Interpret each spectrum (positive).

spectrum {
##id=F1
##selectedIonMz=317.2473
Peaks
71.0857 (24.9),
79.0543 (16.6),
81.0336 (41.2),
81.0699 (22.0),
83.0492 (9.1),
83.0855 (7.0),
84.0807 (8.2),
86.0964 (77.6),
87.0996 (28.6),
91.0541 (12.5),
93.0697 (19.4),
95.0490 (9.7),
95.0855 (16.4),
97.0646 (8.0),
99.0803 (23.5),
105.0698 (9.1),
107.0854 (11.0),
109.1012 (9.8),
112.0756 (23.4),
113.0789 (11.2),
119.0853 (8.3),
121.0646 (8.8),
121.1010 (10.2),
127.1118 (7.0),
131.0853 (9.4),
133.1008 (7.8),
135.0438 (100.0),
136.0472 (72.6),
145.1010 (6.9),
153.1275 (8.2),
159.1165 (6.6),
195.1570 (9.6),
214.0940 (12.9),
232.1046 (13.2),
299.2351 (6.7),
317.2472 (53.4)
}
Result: Low-mass fragments fit 159.1165 C12H15+, 153.1275 C10H17O+, 145.1010 C11H13+, 131.0853 C10H11+, 127.1118 C8H15O+, 121.0646 C8H9O+, 119.0853 C9H11+, 112.0756 C6H10NO+, 109.1012 C8H13+, 107.0854 C8H11+, 105.0698 C8H9+, 99.0803 C6H11O+, 97.0646 C6H9O+, 95.0855 C7H11+, 95.0490 C6H7O+, 93.0697 C7H9+, 91.0541 C7H7+, 86.0964 C5H12N+, 84.0807 C5H10N+, 83.0855 C6H11+, 83.0492 C5H7O+, 81.0699 C6H9+, 81.0336 C5H5O+, 79.0543 C6H7+, 71.0857 C5H11+. Often a marker: 86.0964 (leucine or isoleucine immonium); isomers are possible. No confident formula. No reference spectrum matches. Retention time: 287 s.

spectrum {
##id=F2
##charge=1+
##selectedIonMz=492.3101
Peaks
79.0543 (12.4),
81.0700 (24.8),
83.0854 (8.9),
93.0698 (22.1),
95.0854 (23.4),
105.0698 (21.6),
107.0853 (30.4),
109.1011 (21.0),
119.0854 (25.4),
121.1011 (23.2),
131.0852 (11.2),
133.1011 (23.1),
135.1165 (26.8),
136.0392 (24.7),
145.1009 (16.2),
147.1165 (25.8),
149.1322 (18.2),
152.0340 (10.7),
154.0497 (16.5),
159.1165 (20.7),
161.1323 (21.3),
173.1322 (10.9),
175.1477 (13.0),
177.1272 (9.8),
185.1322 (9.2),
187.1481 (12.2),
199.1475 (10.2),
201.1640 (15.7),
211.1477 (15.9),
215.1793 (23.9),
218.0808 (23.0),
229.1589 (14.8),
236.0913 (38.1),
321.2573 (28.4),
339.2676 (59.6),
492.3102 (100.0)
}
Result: Ion C31H42NO4+, likely [M+H-2H2O]+ of C31H45NO6; structure open. Retention time: 288 s.
Structure candidates for C31H45NO6 [M+H-2H2O]+, most likely first: CC(CCC(=O)Nc1ccc(O)c(C(=O)O)c1)C1CCC2C3CCC4CC(O)CCC4(C)C3CC(O)C12C (in silico), p=0.12; CC(CCC(=O)Nc1ccc(O)c(C(=O)O)c1)C1CCC2C3C(O)CC4CC(O)CCC4(C)C3CCC12C, p=0.05; not listed, p=0.83
Peak assignments: m/z 79.0543 C6H7+; m/z 81.0700 C6H9+; m/z 83.0854 C6H11+; m/z 93.0698 C7H9+; m/z 95.0854 C7H11+; m/z 105.0698 C8H9+; m/z 107.0853 C8H11+; m/z 109.1011 C8H13+; m/z 119.0854 C9H11+; m/z 131.0852 C10H11+; m/z 136.0392 C7H6NO2+; m/z 145.1009 C11H13+; m/z 147.1165 C11H15+; m/z 149.1322 C11H17+; m/z 152.0340 C7H6NO3+; m/z 154.0497 C7H8NO3+; m/z 159.1165 C12H15+; m/z 161.1323 C12H17+; m/z 173.1322 C13H17+; m/z 175.1477 C13H19+; m/z 177.1272 C12H17O+; m/z 185.1322 C14H17+; m/z 187.1481 C14H19+; m/z 199.1475 C15H19+; m/z 201.1640 C15H21+; m/z 211.1477 C16H19+; m/z 215.1793 C16H23+; m/z 218.0808 C12H12NO3+; m/z 229.1589 C16H21O+; m/z 236.0913 C12H14NO4+; m/z 321.2573 C24H33+; m/z 339.2676 C24H35O+; m/z 492.3102 precursor

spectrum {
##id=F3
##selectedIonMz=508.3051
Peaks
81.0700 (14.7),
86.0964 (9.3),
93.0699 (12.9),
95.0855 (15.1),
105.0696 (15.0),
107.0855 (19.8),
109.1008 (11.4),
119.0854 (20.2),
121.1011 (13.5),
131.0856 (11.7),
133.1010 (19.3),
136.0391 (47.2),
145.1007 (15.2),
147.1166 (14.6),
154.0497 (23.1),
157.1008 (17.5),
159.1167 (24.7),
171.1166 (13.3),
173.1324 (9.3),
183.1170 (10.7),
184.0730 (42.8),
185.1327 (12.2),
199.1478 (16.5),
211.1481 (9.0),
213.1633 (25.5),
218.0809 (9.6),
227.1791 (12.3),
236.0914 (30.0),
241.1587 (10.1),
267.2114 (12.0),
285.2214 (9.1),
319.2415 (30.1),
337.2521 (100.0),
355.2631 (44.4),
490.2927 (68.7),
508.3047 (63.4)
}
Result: Low-mass fragments fit 173.1324 C13H17+, 171.1166 C13H15+, 159.1167 C12H15+, 157.1008 C12H13+, 154.0497 C7H8NO3+, 147.1166 C11H15+, 145.1007 C11H13+, 131.0856 C10H11+, 119.0854 C9H11+, 109.1008 C8H13+, 107.0855 C8H11+, 105.0696 C8H9+, 95.0855 C7H11+, 93.0699 C7H9+, 86.0964 C5H12N+, 81.0700 C6H9+. No confident formula. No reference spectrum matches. Retention time: 288 s.

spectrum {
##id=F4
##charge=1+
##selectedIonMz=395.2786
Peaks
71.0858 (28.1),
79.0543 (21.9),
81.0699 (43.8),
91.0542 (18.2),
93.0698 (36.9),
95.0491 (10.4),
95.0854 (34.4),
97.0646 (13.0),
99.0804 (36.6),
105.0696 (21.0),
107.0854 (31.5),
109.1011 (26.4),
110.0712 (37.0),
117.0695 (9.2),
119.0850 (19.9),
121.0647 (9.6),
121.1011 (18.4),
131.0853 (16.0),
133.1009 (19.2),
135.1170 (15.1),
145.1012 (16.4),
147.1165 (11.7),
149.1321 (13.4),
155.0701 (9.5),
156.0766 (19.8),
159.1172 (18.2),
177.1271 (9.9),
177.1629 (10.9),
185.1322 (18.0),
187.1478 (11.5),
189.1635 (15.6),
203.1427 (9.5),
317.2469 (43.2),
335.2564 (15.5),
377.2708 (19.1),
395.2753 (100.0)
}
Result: Precursor loses C2H4O2 to 335.2564. Low-mass fragments fit 159.1172 C12H15+, 156.0766 C6H10N3O2+, 155.0701 C8H11O3+, 149.1321 C11H17+, 147.1165 C11H15+, 145.1012 C11H13+, 131.0853 C10H11+, 121.0647 C8H9O+, 119.0850 C9H11+, 117.0695 C9H9+, 110.0712 C5H8N3+, 109.1011 C8H13+, 107.0854 C8H11+, 105.0696 C8H9+, 99.0804 C6H11O+, 97.0646 C6H9O+, 95.0854 C7H11+, 95.0491 C6H7O+, 93.0698 C7H9+, 91.0542 C7H7+, 81.0699 C6H9+, 79.0543 C6H7+, 71.0858 C5H11+. Often a marker: 110.0712 (histidine immonium), 91.0542 (benzyl or tropylium); isomers are possible. No confident formula. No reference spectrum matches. Retention time: 289 s.

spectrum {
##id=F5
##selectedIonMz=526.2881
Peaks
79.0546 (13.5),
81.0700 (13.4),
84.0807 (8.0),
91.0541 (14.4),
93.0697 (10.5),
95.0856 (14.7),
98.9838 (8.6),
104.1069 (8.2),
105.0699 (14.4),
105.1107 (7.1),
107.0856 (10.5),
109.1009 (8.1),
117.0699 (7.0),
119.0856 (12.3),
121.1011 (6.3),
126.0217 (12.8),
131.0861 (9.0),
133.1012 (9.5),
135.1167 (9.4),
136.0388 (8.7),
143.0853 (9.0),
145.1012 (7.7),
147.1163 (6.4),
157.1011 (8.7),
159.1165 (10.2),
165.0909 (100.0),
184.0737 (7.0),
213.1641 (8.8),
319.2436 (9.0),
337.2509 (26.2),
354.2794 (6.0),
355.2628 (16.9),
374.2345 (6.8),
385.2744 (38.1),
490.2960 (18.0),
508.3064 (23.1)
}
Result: Low-mass fragments fit 165.0909 C10H13O2+, 159.1165 C12H15+, 157.1011 C12H13+, 147.1163 C11H15+, 145.1012 C11H13+, 143.0853 C11H11+, 119.0856 C9H11+, 117.0699 C9H9+, 109.1009 C8H13+, 107.0856 C8H11+, 105.0699 C8H9+, 104.1069 C5H14NO+, 95.0856 C7H11+, 93.0697 C7H9+, 91.0541 C7H7+, 84.0807 C5H10N+, 81.0700 C6H9+, 79.0546 C6H7+. No confident formula. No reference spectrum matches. Retention time: 292 s.

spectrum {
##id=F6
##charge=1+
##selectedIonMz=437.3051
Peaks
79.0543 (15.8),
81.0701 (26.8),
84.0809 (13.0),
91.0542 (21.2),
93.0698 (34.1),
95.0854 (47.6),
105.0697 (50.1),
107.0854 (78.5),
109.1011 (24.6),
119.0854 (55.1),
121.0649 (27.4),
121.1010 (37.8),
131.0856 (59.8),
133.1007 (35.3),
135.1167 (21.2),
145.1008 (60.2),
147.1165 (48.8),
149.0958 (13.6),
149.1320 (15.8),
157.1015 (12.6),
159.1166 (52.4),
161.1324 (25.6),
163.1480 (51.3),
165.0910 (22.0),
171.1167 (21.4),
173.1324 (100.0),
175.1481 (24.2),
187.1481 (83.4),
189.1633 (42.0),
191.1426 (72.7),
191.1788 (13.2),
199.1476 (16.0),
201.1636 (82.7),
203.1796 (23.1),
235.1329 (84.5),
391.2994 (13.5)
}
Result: Precursor loses CH2O2 to 391.2994. Low-mass fragments fit 173.1324 C13H17+, 171.1167 C13H15+, 165.0910 C10H13O2+, 163.1480 C12H19+, 161.1324 C12H17+, 159.1166 C12H15+, 157.1015 C12H13+, 149.1320 C11H17+, 149.0958 C10H13O+, 147.1165 C11H15+, 145.1008 C11H13+, 131.0856 C10H11+, 121.0649 C8H9O+, 119.0854 C9H11+, 109.1011 C8H13+, 107.0854 C8H11+, 105.0697 C8H9+, 95.0854 C7H11+, 93.0698 C7H9+, 91.0542 C7H7+, 84.0809 C5H10N+, 81.0701 C6H9+, 79.0543 C6H7+. Often a marker: 91.0542 (benzyl or tropylium); isomers are possible. No confident formula. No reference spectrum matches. Retention time: 305 s.

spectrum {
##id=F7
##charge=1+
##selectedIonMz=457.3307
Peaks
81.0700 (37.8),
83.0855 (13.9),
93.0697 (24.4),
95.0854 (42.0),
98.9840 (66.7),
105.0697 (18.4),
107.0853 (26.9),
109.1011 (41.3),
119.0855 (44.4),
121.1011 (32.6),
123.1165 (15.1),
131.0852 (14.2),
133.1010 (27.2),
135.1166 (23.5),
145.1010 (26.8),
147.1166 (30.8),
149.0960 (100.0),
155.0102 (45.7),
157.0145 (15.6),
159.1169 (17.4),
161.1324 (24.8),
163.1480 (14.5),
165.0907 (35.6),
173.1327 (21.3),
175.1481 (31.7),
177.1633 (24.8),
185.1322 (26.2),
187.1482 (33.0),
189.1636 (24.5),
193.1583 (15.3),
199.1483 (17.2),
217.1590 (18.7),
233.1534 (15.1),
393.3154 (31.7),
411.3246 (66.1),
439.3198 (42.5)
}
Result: Tentative composition C29H45O4+. Retention time: 306 s.
Peak assignments: m/z 81.0700 C6H9+; m/z 83.0855 C6H11+; m/z 93.0697 C7H9+; m/z 95.0854 C7H11+; m/z 105.0697 C8H9+; m/z 107.0853 C8H11+; m/z 109.1011 C8H13+; m/z 119.0855 C9H11+; m/z 131.0852 C10H11+; m/z 145.1010 C11H13+; m/z 147.1166 C11H15+; m/z 149.0960 C10H13O+; m/z 159.1169 C12H15+; m/z 161.1324 C12H17+; m/z 163.1480 C12H19+; m/z 165.0907 C10H13O2+; m/z 173.1327 C13H17+; m/z 175.1481 C13H19+; m/z 177.1633 C13H21+; m/z 185.1322 C14H17+; m/z 187.1482 C14H19+; m/z 189.1636 C14H21+; m/z 193.1583 C13H21O+; m/z 199.1483 C15H19+; m/z 217.1590 C15H21O+; m/z 233.1534 C15H21O2+; m/z 393.3154 C28H41O+; m/z 411.3246 C28H43O2+; m/z 439.3198 C29H43O3+

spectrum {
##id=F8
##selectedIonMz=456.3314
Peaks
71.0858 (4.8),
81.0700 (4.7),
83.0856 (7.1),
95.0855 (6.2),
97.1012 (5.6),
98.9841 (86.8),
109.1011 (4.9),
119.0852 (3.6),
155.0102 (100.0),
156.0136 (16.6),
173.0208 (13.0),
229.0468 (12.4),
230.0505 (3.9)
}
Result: Low-mass fragments fit 97.1012 C7H13+, 95.0855 C7H11+, 83.0856 C6H11+. No confident formula. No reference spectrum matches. Retention time: 307 s.

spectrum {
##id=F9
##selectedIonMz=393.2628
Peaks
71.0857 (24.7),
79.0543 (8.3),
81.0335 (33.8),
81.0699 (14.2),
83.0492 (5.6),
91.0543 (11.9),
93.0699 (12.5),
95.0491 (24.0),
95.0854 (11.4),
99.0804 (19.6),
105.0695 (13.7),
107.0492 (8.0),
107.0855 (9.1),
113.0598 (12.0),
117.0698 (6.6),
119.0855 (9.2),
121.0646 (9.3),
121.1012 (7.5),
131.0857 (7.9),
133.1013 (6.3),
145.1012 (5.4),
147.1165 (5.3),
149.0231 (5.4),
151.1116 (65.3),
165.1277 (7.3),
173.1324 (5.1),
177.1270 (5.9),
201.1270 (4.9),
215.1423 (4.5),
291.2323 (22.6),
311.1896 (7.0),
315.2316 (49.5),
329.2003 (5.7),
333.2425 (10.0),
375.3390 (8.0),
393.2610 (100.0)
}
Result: Precursor loses C2H4O2 to 333.2425. Ranked ion formulas (unconfirmed): C23H37O5+ (97% of fragment height). Assuming C23H37O5+: assigned ions: 333.2425 C21H33O3+, 315.2316 C21H31O2+, 291.2323 C19H31O2+, 215.1423 C15H19O+, 201.1270 C14H17O+, 177.1270 C12H17O+, 173.1324 C13H17+, 165.1277 C11H17O+, 151.1116 C10H15O+, 149.0231 C8H5O3+, 147.1165 C11H15+, 145.1012 C11H13+, 131.0857 C10H11+, 121.0646 C8H9O+, 119.0855 C9H11+, 117.0698 C9H9+, 113.0598 C6H9O2+, 107.0855 C8H11+, 107.0492 C7H7O+, 105.0695 C8H9+, 99.0804 C6H11O+, 95.0854 C7H11+, 95.0491 C6H7O+, 93.0699 C7H9+, 91.0543 C7H7+, 83.0492 C5H7O+, 81.0699 C6H9+, 81.0335 C5H5O+, 79.0543 C6H7+, 71.0857 C5H11+. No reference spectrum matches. Retention time: 308 s.

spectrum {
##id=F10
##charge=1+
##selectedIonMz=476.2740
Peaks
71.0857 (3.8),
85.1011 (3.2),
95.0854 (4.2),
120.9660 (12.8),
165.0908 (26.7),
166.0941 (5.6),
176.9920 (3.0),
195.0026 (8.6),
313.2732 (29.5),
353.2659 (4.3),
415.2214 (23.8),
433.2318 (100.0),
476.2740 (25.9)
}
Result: Ion C21H44NNaO7P+, likely [M+Na]+ of C21H44NO7P; structure open. Retention time: 312 s.
Peak assignments: m/z 95.0854 C7H11+; m/z 165.0908 C10H13O2+; m/z 195.0026 C3H9NaO6P+; m/z 313.2732 C19H37O3+; m/z 353.2659 C19H38NaO4+; m/z 415.2214 C19H37NaO6P+; m/z 433.2318 C19H39NaO7P+; m/z 476.2740 precursor

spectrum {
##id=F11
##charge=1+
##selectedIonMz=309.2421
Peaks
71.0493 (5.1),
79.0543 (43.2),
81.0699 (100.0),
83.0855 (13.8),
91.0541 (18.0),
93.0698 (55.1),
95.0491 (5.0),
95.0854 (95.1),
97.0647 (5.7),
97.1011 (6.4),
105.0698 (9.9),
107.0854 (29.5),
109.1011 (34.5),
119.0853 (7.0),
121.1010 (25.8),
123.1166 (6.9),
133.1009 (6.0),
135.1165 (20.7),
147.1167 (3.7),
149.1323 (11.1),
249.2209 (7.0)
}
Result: A weak lead: MG 16:2, C19H34O4, [M+H-H2O]+. Retention time: 313 s.
Peak assignments: m/z 71.0493 C4H7O+; m/z 79.0543 C6H7+; m/z 81.0699 C6H9+; m/z 83.0855 C6H11+; m/z 91.0541 C7H7+; m/z 93.0698 C7H9+; m/z 95.0491 C6H7O+; m/z 95.0854 C7H11+; m/z 97.0647 C6H9O+; m/z 97.1011 C7H13+; m/z 105.0698 C8H9+; m/z 107.0854 C8H11+; m/z 109.1011 C8H13+; m/z 119.0853 C9H11+; m/z 149.1323 C11H17+; m/z 249.2209 C17H29O+

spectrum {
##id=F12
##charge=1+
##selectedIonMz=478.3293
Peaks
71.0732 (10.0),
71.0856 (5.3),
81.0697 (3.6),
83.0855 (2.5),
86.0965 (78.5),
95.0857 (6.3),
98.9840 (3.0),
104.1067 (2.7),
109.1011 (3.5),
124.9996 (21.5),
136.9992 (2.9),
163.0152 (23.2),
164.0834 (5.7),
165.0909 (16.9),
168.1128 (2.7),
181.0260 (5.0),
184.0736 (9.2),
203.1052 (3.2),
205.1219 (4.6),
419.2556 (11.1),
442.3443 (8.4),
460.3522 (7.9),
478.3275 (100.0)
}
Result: A weak lead: LPC 16:0, C24H50NO7P, [M+H-H2O]+. This scan alone may not settle the call. Retention time: 319 s.
Peak assignments: m/z 71.0856 C5H11+; m/z 81.0697 C6H9+; m/z 86.0965 C5H12N+; m/z 95.0857 C7H11+; m/z 109.1011 C8H13+; m/z 124.9996 C2H6O4P+; m/z 163.0152 C5H8O4P+; m/z 165.0909 C10H13O2+; m/z 181.0260 C5H10O5P+; m/z 184.0736 C5H15NO4P+; m/z 205.1219 C13H17O2+; m/z 419.2556 C21H40O6P+; m/z 478.3275 precursor

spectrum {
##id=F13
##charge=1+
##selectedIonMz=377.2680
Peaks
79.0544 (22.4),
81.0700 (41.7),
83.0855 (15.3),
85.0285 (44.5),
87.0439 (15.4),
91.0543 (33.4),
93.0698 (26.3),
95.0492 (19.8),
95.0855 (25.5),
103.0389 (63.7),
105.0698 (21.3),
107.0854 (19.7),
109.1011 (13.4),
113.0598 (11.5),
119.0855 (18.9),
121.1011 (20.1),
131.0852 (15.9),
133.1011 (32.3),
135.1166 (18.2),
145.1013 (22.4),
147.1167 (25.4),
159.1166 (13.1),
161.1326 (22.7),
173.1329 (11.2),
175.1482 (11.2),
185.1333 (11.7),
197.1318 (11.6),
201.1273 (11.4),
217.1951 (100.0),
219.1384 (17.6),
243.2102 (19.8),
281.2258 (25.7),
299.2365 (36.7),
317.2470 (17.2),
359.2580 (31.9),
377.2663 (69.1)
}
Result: Tentative composition C21H38NaO4+. Retention time: 320 s.
Peak assignments: m/z 79.0544 C6H7+; m/z 81.0700 C6H9+; m/z 83.0855 C6H11+; m/z 85.0285 C4H5O2+; m/z 87.0439 C4H7O2+; m/z 91.0543 C7H7+; m/z 93.0698 C7H9+; m/z 95.0492 C6H7O+; m/z 95.0855 C7H11+; m/z 103.0389 C4H7O3+; m/z 105.0698 C8H9+; m/z 107.0854 C8H11+; m/z 109.1011 C8H13+; m/z 113.0598 C6H9O2+; m/z 119.0855 C9H11+; m/z 131.0852 C10H11+; m/z 145.1013 C11H13+; m/z 147.1167 C11H15+; m/z 159.1166 C12H15+; m/z 161.1326 C12H17+; m/z 173.1329 C13H17+; m/z 175.1482 C13H19+; m/z 185.1333 C14H17+; m/z 197.1318 C15H17+; m/z 201.1273 C14H17O+; m/z 217.1951 C16H25+; m/z 243.2102 C18H27+; m/z 281.2258 C21H29+; m/z 299.2365 C21H31O+; m/z 317.2470 C21H33O2+; m/z 377.2663 precursor

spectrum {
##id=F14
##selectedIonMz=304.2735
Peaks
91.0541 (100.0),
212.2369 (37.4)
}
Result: Ranked ion formulas (unconfirmed): C19H34N3+ (74% of fragment height). If right, neutral C19H33N3, [M+H]+. Assuming C19H34N3+: fragment formulas: 212.2369 C14H30N+, 91.0541 C7H7+. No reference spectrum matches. Retention time: 321 s.

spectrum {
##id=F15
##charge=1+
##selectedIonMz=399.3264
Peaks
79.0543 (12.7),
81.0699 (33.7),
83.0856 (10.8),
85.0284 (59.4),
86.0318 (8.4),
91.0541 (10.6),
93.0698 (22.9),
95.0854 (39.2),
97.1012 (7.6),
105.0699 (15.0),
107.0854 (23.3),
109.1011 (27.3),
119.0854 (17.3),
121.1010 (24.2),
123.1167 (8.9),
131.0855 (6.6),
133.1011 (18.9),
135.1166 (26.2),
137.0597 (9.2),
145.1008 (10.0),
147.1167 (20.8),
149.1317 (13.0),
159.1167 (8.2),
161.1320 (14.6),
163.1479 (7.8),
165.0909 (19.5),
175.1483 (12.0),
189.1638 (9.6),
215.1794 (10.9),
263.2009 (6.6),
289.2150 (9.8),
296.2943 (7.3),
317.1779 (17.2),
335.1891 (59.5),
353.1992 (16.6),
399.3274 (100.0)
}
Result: The ion is C27H43O2+. Likely class: Steroids and steroid derivatives. Retention time: 325 s.
Structure candidates, most likely first: 3-hydroxy-5-cholestenoic acid, CC(CCCC(C)C1CCC2C3CC=C4CC(O)CCC4(C)C3CCC12C)C(=O)O as [M+H-H2O]+, p=0.10; 3beta,7beta-Dihydroxy-5beta-cholestan-26-oic acid, CC(CCCC(C)C1CCC2C3C(O)CC4CC(O)CCC4(C)C3CCC12C)C(=O)O as [M+H-2H2O]+, p=0.03; not listed, p=0.87
Peak assignments: m/z 79.0543 C6H7+; m/z 81.0699 C6H9+; m/z 83.0856 C6H11+; m/z 85.0284 C4H5O2+; m/z 91.0541 C7H7+; m/z 93.0698 C7H9+; m/z 95.0854 C7H11+; m/z 97.1012 C7H13+; m/z 105.0699 C8H9+; m/z 107.0854 C8H11+; m/z 109.1011 C8H13+; m/z 119.0854 C9H11+; m/z 131.0855 C10H11+; m/z 137.0597 C8H9O2+; m/z 145.1008 C11H13+; m/z 147.1167 C11H15+; m/z 149.1317 C11H17+; m/z 159.1167 C12H15+; m/z 161.1320 C12H17+; m/z 163.1479 C12H19+; m/z 165.0909 C10H13O2+; m/z 175.1483 C13H19+; m/z 189.1638 C14H21+; m/z 215.1794 C16H23+; m/z 263.2009 C17H27O2+; m/z 289.2150 C19H29O2+; m/z 399.3274 precursor

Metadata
Listed for the study as a whole: Homo sapiens, Solanum lycopersicum
Acquired on: Q Exactive
Preparation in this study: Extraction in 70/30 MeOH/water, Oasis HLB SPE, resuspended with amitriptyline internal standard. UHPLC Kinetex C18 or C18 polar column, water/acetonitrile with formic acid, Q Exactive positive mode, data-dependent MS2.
Material: mixture of extracts
Extract: 70/30 methanol/water, SPE
Method: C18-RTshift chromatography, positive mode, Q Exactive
Group: mixture percent fecal 1_fecal 2_tomato_serum: 75_0_0_25
Data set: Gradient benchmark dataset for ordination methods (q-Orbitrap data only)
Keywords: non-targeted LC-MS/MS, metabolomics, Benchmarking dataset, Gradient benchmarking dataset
